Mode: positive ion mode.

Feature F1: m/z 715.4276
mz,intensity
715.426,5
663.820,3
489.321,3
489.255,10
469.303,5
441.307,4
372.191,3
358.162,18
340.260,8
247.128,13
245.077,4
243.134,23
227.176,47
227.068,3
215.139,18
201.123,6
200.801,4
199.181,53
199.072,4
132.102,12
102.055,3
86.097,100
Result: Small ions: 132.102 C6H14NO2+, 86.097 C5H12N+. Often a marker: 86.097 (leucine or isoleucine immonium); isomers are possible. No confident formula. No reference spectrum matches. It comes off at 193 s.

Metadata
Organism: Bacillus subtilis
Instrument: Q Exactive
Study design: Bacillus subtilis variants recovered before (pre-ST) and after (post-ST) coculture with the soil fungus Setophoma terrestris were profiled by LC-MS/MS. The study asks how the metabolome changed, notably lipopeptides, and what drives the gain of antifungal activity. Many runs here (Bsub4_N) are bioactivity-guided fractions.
Study: Bacillus-Fungus interaction IV
Accession: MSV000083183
